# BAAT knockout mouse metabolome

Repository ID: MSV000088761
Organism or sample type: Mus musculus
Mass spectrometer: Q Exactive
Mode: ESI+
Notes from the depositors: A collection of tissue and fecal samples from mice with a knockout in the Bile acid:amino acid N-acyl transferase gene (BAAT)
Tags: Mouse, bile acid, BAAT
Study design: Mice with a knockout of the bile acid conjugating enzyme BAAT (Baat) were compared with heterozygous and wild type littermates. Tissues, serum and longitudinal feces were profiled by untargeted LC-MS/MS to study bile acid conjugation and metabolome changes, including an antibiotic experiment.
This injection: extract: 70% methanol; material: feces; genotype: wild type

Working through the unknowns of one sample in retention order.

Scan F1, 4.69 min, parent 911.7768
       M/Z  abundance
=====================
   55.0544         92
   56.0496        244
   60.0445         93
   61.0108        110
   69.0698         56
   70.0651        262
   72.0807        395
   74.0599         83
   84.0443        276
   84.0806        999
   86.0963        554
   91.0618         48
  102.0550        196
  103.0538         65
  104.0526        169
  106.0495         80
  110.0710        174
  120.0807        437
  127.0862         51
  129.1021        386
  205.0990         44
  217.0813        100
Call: Fragments with one fitting formula: 129.1021 C6H13N2O+, 127.0862 C6H11N2O+, 120.0807 C8H10N+, 110.0710 C5H8N3+, 106.0495 C3H8NO3+, 103.0538 C8H7+, 102.0550 C4H8NO2+, 86.0963 C5H12N+, 84.0806 C5H10N+, 84.0443 C4H6NO+, 74.0599 C3H8NO+, 72.0807 C4H10N+, 70.0651 C4H8N+, 69.0698 C5H9+, 60.0445 C2H6NO+, 56.0496 C3H6N+, 55.0544 C4H7+.

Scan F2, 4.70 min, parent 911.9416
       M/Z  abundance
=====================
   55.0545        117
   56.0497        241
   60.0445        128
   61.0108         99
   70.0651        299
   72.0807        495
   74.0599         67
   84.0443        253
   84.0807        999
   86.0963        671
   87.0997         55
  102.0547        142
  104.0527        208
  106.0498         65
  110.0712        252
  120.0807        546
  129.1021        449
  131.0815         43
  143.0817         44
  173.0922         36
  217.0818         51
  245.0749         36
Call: Fragments with one fitting formula: 129.1021 C6H13N2O+, 120.0807 C8H10N+, 110.0712 C5H8N3+, 106.0498 C3H8NO3+, 102.0547 C4H8NO2+, 86.0963 C5H12N+, 84.0807 C5H10N+, 84.0443 C4H6NO+, 74.0599 C3H8NO+, 72.0807 C4H10N+, 70.0651 C4H8N+, 60.0445 C2H6NO+, 56.0497 C3H6N+, 55.0545 C4H7+.

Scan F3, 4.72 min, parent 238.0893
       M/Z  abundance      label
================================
   58.9952        166   C2H3S+
   76.0214         36  C2H6NS+
   86.0059        120  C3H4NS+
   86.9898         90  C3H3OS+
   88.0392        207 C3H6NO2+
   91.0541         34    C7H7+
   91.0619         39
  104.0704         74 C4H10NO2+
  105.0001         38 C3H5O2S+
  105.0700         32    C8H9+
  107.0854        361   C8H11+
  119.0854        129   C9H11+
  132.0112         33 C4H6NO2S+
  134.0963        786  C9H12N+
  145.0884        108 C10H11N+•
  146.0961         72 C10H12N+
  149.0417         60   C9H9S+
  151.0577         67  C9H11S+
  158.0968         52 C11H12N+
  175.0571         45 C11H11S+
  192.0836        196 C11H14NS+
  238.0893        999 precursor
Call: Tentatively 2-(3,4-dimethylphenyl)-1,3-thiazolidine-4-carboxylic acid, Cc1ccc(C2NC(C(=O)O)CS2)cc1C or a related isomer (C12H15NO2S, [M+H]+). Confidence 0.51.
Ranked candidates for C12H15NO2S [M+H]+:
- 2-(3,5-dimethylphenyl)-1,3-thiazolidine-4-carboxylic acid, Cc1cc(C)cc(C2NC(C(=O)O)CS2)c1, p=0.30
- 2-(3,4-dimethylphenyl)-1,3-thiazolidine-4-carboxylic acid, Cc1ccc(C2NC(C(=O)O)CS2)cc1C, p=0.27
- 2-(2,5-dimethylphenyl)-1,3-thiazolidine-4-carboxylic acid, Cc1ccc(C)c(C2NC(C(=O)O)CS2)c1, p=0.03
- something else, p=0.40

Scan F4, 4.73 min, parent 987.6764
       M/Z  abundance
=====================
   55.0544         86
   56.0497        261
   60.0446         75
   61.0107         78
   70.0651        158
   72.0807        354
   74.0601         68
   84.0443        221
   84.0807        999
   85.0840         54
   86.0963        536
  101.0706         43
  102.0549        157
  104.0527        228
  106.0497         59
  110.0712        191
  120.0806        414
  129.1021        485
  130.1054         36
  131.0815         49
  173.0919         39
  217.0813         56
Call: Fragments with one fitting formula: 129.1021 C6H13N2O+, 120.0806 C8H10N+, 110.0712 C5H8N3+, 106.0497 C3H8NO3+, 102.0549 C4H8NO2+, 86.0963 C5H12N+, 84.0807 C5H10N+, 84.0443 C4H6NO+, 74.0601 C3H8NO+, 72.0807 C4H10N+, 70.0651 C4H8N+, 60.0446 C2H6NO+, 56.0497 C3H6N+, 55.0544 C4H7+.

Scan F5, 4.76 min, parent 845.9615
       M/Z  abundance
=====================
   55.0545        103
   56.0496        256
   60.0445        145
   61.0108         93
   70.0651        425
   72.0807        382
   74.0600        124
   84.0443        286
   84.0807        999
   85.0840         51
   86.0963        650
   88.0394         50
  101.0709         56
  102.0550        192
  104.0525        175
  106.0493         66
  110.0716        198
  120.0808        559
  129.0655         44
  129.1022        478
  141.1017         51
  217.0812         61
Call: Fragments with one fitting formula: 129.1022 C6H13N2O+, 120.0808 C8H10N+, 106.0493 C3H8NO3+, 102.0550 C4H8NO2+, 101.0709 C4H9N2O+, 88.0394 C3H6NO2+, 86.0963 C5H12N+, 84.0807 C5H10N+, 84.0443 C4H6NO+, 74.0600 C3H8NO+, 72.0807 C4H10N+, 70.0651 C4H8N+, 60.0445 C2H6NO+, 56.0496 C3H6N+, 55.0545 C4H7+.

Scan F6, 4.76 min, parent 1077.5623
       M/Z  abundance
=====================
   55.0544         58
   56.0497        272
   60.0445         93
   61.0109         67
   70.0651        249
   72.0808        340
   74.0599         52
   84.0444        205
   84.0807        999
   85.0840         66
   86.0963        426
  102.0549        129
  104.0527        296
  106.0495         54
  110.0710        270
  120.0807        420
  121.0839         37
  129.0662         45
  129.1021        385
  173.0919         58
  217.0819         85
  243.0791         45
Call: Fragments with one fitting formula: 173.0919 C7H13N2O3+, 129.1021 C6H13N2O+, 120.0807 C8H10N+, 110.0710 C5H8N3+, 106.0495 C3H8NO3+, 102.0549 C4H8NO2+, 86.0963 C5H12N+, 84.0807 C5H10N+, 84.0444 C4H6NO+, 74.0599 C3H8NO+, 72.0808 C4H10N+, 70.0651 C4H8N+, 60.0445 C2H6NO+, 56.0497 C3H6N+, 55.0544 C4H7+.

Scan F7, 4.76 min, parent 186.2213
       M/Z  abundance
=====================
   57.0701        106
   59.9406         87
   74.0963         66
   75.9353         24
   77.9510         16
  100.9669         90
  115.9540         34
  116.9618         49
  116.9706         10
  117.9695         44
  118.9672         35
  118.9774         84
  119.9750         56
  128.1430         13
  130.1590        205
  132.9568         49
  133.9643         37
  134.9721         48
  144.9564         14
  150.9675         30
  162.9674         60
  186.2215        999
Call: Ion formula C12H28N+; adduct and structure open.

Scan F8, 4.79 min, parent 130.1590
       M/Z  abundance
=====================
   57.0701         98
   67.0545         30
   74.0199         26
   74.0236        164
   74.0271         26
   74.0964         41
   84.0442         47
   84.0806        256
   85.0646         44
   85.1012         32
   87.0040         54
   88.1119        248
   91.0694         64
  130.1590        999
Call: Ion formula C8H20N+; adduct and structure open. A better scan would help confirm this.
